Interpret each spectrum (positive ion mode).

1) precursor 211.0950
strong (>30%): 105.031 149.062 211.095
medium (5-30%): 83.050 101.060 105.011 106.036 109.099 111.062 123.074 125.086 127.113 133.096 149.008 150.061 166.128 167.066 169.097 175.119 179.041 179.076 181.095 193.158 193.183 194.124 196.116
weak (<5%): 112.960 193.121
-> Best ion formula, uncertain: C11H15O4+. Eluted at 2.6 min.

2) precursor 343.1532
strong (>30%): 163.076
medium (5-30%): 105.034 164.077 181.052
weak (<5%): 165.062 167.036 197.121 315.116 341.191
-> [M+H]+ of C20H22O5, probably Di(propylene glycol) dibenzoate, CC(COCC(C)OC(=O)c1ccccc1)OC(=O)c1ccccc1. A better scan would help confirm this. (p = 0.74). Eluted at 2.6 min.
Chance of each structure for C20H22O5 [M+H]+: Di(propylene glycol) dibenzoate, CC(COCC(C)OC(=O)c1ccccc1)OC(=O)c1ccccc1 (74%) | 2-(2-benzoyloxypropoxy)propyl benzoate, CC(COC(=O)c1ccccc1)OCC(C)OC(=O)c1ccccc1 (4%) | something else (22%)
Peak assignments: m/z 163.076 C10H11O2+ | m/z 105.034 C7H5O+ benzoyl

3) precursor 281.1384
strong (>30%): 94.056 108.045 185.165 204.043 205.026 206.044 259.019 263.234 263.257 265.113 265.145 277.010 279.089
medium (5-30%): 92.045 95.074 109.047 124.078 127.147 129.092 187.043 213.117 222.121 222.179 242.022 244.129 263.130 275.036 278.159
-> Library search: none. Formula: undetermined. Precursor loses H2O to 263.130. By mass alone: 127.147 C9H19+. Eluted at 2.4 min.

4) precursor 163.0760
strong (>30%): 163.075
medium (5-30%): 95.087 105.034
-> Ion C10H11O2+, likely [M+H]+ of C10H10O2; structure open. (p = 0.73). Eluted at 2.5 min.
Chance of each structure for C10H10O2 [M+H]+: 3-methyl-2,4-benzodioxepine, CC1OC=c2ccccc2=CO1 (4%) | Benzoylacetone, CC(=O)CC(=O)c1ccccc1 (4%) | Allyl benzoate, C=CCOC(=O)c1ccccc1 (4%) | 1-(7-methoxycyclohepta-1,3,4,6-tetraen-1-yl)ethanone, COC1=CC=C=CC=C1C(C)=O (4%) | something else (84%)
Peak assignments: m/z 163.075 C10H11O2+ (precursor) | m/z 105.034 C7H5O+ loss of C3H6O

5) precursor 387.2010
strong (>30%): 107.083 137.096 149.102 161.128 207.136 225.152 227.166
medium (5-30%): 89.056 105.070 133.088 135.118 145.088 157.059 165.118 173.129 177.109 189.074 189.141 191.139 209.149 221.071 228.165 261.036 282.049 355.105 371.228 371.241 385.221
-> Best ion formula, uncertain: C19H31O8+. A better scan would help confirm this. Much of the strong signal is not assigned to this ion. Eluted at 2.5 min.

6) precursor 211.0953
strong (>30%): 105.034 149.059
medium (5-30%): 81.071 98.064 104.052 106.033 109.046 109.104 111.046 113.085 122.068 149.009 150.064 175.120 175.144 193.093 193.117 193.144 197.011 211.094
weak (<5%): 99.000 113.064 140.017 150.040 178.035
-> [M+H]+ of C11H14O4, probably 2-(2-Hydroxyethoxy)ethyl benzoate, O=C(OCCOCCO)c1ccccc1. Class: Benzene and substituted derivatives. A better scan would help confirm this. (p = 0.76). Eluted at 2.6 min.
Chance of each structure for C11H14O4 [M+H]+: 2-(2-Hydroxyethoxy)ethyl benzoate, O=C(OCCOCCO)c1ccccc1 (76%) | something else (24%)
Peak assignments: m/z 149.059 C9H9O2+ loss of C2H6O2 | m/z 111.046 C6H7O2+ | m/z 105.034 C7H5O+ benzoyl | m/z 81.071 C6H9+

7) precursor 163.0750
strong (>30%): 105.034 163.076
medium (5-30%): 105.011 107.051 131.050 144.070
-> Ion C10H11O2+, likely [M+H]+ of C10H10O2; structure open. (p = 0.90). Eluted at 2.6 min.
Chance of each structure for C10H10O2 [M+H]+: 2,5-dimethoxybicyclo[4.2.0]octa-1,3,5,7-tetraene, COc1ccc(OC)c2c1C=C2 (37%) | Benzoylacetone, CC(=O)CC(=O)c1ccccc1 (13%) | Allyl benzoate, C=CCOC(=O)c1ccccc1 (10%) | something else (40%)
Peak assignments: m/z 163.076 C10H11O2+ (precursor) | m/z 131.050 C9H7O+ loss of CH4O | m/z 107.051 C7H7O+ loss of C3H4O | m/z 105.034 C7H5O+ loss of C3H6O

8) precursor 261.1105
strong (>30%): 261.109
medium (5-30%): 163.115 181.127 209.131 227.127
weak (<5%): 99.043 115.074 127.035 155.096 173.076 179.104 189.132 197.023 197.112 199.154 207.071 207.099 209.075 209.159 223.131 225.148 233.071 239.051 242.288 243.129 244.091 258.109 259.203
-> Best ion formula, uncertain: C13H18NaO4+. Another ion of the same compound would help confirm this. Eluted at 2.5 min.

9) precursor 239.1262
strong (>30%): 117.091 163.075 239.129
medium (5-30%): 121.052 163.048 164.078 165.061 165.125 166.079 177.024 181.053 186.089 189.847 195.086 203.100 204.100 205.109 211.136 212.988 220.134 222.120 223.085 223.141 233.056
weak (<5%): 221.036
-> Ion formula C13H19O4+; adduct and structure open. A better scan would help confirm this. Eluted at 2.5 min.

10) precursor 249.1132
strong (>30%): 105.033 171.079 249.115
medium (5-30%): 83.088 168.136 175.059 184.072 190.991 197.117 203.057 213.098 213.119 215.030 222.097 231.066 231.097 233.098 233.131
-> Best ion formula, uncertain: C14H17O4+. A better scan would help confirm this. Eluted at 2.5 min.

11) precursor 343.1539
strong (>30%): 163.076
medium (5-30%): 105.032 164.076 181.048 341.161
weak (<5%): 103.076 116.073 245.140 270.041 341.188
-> [M+H]+ of C20H22O5, probably Di(propylene glycol) dibenzoate, CC(COCC(C)OC(=O)c1ccccc1)OC(=O)c1ccccc1. A better scan would help confirm this. (p = 0.77). Eluted at 2.6 min.
Chance of each structure for C20H22O5 [M+H]+: Di(propylene glycol) dibenzoate, CC(COCC(C)OC(=O)c1ccccc1)OC(=O)c1ccccc1 (77%) | 2-(2-benzoyloxypropoxy)propyl benzoate, CC(COC(=O)c1ccccc1)OCC(C)OC(=O)c1ccccc1 (5%) | something else (18%)
Peak assignments: m/z 181.048 C9H9O4+ | m/z 163.076 C10H11O2+ | m/z 105.032 C7H5O+ benzoyl

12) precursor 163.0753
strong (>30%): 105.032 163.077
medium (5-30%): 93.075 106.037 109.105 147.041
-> Best ion formula, uncertain: C10H11O2+. Eluted at 2.5 min.

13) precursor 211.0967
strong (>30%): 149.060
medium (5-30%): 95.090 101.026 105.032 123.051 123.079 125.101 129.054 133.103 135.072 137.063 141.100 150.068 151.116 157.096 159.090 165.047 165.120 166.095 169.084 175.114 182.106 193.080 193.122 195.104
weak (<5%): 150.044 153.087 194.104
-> Ion C11H15O4+, likely [M+H]+ of C11H14O4; structure open. (p = 0.80). Eluted at 2.5 min.
Chance of each structure for C11H14O4 [M+H]+: 2-(2-Hydroxyethoxy)ethyl benzoate, O=C(OCCOCCO)c1ccccc1 (20%) | something else (80%)
Peak assignments: m/z 169.084 C9H13O3+ loss of C2H2O | m/z 149.060 C9H9O2+ loss of C2H6O2 | m/z 129.054 C6H9O3+ loss of C5H6O | m/z 123.079 C8H11O+ loss of C3H4O3

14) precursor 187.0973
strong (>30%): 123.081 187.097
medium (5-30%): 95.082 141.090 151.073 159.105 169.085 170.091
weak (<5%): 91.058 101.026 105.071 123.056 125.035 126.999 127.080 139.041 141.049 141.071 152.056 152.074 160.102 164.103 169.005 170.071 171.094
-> Ion C9H15O4+, likely [M+H]+ of C9H14O4; structure open. (p = 0.84). Eluted at 2.4 min.
Peak assignments: m/z 187.097 C9H15O4+ (precursor) | m/z 169.085 C9H13O3+ loss of H2O | m/z 141.090 C8H13O2+ loss of CH2O2 | m/z 123.081 C8H11O+ loss of CH2O2 + H2O | m/z 105.071 C8H9+ loss of CH6O4

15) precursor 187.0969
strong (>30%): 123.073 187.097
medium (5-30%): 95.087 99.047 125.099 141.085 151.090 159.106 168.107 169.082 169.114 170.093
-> Ion formula C9H15O4+; adduct and structure open. A better scan would help confirm this. Eluted at 2.4 min.

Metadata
Sample origin: Homo sapiens
Mass spectrometer: maXis
This injection: treatment: decomposition of donor body outdoors; extract: 80% methanol; method: reverse phase C18, positive ESI, maXis II; material: skin swab; clinical group: deceased
Title: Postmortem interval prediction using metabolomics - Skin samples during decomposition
